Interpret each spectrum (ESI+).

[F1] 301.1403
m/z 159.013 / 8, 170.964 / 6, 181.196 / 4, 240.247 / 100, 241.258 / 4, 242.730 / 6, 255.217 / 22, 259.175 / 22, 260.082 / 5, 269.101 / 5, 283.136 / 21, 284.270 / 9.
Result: Composition C16H22NaO4+; not identified further. This ion alone may not settle the call. Some main peaks are unassigned, so the spectrum may be mixed. tR 685 s.

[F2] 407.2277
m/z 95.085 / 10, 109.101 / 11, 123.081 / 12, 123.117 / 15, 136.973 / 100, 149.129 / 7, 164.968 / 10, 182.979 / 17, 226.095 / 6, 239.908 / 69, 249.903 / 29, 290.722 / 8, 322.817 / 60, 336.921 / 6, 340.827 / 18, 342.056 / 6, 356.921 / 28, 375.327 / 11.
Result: Ion C20H39O4S2+, likely [M+H]+ of C20H38O4S2; structure open. tR 682 s.

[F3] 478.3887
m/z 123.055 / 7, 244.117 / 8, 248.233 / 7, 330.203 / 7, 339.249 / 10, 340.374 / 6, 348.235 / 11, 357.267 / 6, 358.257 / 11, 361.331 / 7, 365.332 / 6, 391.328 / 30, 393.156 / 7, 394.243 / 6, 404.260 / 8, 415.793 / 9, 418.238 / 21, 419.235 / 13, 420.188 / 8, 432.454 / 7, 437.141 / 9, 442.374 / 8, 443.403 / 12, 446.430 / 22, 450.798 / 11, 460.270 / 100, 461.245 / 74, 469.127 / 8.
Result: Tentative composition C29H52NO4+. This scan alone may not settle the call. Some main peaks are unassigned, so the spectrum may be mixed. tR 682 s.

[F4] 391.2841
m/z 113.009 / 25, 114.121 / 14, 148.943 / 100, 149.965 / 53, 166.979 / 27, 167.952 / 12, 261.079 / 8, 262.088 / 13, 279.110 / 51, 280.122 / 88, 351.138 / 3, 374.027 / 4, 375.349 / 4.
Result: Tentative composition C24H39O4+. This scan alone may not settle the call. Some main peaks are unassigned, so the spectrum may be mixed. tR 697 s.

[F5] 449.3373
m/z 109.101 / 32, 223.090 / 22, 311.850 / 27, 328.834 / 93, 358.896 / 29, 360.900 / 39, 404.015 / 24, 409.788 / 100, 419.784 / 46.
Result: Tentative composition C26H45N2O4+. This scan alone may not settle the call. tR 677 s.

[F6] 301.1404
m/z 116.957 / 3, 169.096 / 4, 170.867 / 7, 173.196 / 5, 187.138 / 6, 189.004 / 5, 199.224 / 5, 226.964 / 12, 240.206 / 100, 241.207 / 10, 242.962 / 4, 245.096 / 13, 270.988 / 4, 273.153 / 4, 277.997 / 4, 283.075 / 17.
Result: Composition C16H22NaO4+; not identified further. This scan alone may not settle the call. Some main peaks are unassigned, so the spectrum may be mixed. tR 712 s.

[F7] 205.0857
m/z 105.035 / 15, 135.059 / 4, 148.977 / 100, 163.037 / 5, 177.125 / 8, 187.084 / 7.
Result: Tentative composition C12H13O3+. This scan alone may not settle the call. Some main peaks are unassigned, so the spectrum may be mixed. tR 685 s.

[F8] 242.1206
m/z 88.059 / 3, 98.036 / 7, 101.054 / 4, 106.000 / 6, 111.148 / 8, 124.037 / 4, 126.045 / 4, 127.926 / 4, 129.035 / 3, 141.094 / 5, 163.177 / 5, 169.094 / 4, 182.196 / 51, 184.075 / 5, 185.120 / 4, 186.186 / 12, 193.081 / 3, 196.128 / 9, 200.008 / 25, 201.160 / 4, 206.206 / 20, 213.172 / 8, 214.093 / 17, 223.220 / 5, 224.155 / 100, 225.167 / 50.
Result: Tentative composition C12H20NO2S+. This scan alone may not settle the call. Some main peaks are unassigned, so the spectrum may be mixed. tR 679 s.

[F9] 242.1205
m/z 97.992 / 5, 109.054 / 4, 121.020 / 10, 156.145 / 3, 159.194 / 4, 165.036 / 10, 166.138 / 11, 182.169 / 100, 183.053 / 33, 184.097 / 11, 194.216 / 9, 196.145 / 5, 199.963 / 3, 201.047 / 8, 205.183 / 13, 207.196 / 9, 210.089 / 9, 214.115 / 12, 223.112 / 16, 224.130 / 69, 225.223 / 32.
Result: Tentative composition C12H20NO2S+. This scan alone may not settle the call. Some main peaks are unassigned, so the spectrum may be mixed. tR 689 s.

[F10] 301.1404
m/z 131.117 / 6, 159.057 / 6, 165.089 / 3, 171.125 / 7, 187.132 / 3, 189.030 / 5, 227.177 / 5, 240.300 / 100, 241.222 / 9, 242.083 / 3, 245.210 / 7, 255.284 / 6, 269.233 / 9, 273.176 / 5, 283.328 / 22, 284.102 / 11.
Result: Tentative composition C16H22NaO4+. This scan alone may not settle the call. Some main peaks are unassigned, so the spectrum may be mixed. tR 698 s.

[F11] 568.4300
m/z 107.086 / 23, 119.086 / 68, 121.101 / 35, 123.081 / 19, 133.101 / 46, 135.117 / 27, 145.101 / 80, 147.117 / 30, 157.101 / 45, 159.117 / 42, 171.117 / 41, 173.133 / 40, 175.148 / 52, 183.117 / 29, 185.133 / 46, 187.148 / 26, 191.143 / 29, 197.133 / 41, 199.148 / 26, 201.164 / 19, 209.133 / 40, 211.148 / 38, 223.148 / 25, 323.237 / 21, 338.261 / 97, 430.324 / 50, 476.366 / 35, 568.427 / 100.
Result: Small ions: 173.133 C13H17+, 171.117 C13H15+, 159.117 C12H15+, 157.101 C12H13+, 147.117 C11H15+, 145.101 C11H13+, 135.117 C10H15+, 133.101 C10H13+, 123.081 C8H11O+, 121.101 C9H13+, 119.086 C9H11+, 107.086 C8H11+. tR 680 s.

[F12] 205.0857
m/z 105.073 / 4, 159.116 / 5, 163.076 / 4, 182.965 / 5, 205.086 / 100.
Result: Tentative composition C12H13O3+. This scan alone may not settle the call. tR 712 s.

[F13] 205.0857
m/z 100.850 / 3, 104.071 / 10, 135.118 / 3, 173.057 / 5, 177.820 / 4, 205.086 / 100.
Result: Tentative composition C12H13O3+. This scan alone may not settle the call. tR 685 s.

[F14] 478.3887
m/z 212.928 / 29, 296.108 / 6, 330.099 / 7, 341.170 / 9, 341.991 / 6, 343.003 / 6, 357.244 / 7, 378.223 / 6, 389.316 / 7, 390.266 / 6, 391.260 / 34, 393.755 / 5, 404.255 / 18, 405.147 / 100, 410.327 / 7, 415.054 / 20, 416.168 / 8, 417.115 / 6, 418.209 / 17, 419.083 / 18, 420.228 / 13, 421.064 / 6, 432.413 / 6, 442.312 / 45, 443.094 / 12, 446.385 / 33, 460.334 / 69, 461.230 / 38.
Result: Tentative composition C29H52NO4+. This scan alone may not settle the call. Some main peaks are unassigned, so the spectrum may be mixed. tR 704 s.

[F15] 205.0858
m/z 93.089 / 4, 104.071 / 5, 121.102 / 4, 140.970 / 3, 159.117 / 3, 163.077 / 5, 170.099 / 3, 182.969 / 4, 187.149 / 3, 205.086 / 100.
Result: Tentative composition C12H13O3+. This scan alone may not settle the call. tR 700 s.

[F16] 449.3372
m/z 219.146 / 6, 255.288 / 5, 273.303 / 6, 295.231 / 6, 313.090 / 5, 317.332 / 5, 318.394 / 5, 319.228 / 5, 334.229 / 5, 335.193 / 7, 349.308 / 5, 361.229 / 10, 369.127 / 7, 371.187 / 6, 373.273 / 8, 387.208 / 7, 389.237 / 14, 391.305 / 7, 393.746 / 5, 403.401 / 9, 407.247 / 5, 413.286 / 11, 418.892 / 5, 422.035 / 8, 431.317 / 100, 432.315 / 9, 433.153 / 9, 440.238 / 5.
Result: Tentative composition C26H45N2O4+. This scan alone may not settle the call. Some main peaks are unassigned, so the spectrum may be mixed. tR 698 s.

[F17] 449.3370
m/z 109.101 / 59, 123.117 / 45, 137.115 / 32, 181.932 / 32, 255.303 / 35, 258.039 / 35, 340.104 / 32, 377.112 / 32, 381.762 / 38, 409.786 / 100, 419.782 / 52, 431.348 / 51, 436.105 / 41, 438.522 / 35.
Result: Tentative composition C26H45N2O4+. This scan alone may not settle the call. tR 688 s.

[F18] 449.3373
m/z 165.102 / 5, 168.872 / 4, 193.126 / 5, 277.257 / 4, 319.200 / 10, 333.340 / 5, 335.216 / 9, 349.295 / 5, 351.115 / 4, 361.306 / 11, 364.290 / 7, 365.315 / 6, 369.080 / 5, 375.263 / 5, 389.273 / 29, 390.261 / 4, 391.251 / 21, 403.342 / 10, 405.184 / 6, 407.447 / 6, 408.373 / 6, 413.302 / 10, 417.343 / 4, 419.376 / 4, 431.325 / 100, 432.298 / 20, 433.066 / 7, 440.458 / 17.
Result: Tentative composition C26H45N2O4+. tR 678 s.

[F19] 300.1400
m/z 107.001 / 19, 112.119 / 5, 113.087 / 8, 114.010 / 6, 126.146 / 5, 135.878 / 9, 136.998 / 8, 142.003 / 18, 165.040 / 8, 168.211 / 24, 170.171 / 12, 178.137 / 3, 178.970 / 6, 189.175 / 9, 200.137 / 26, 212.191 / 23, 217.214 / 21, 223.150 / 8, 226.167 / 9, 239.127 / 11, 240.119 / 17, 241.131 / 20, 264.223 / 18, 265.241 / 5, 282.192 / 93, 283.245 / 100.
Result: Tentative composition C10H18N7O4+. This scan alone may not settle the call. Some main peaks are unassigned, so the spectrum may be mixed. tR 701 s.

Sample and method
Organism or sample type: Homo sapiens
Instrument: LTQ Velos ETD
Study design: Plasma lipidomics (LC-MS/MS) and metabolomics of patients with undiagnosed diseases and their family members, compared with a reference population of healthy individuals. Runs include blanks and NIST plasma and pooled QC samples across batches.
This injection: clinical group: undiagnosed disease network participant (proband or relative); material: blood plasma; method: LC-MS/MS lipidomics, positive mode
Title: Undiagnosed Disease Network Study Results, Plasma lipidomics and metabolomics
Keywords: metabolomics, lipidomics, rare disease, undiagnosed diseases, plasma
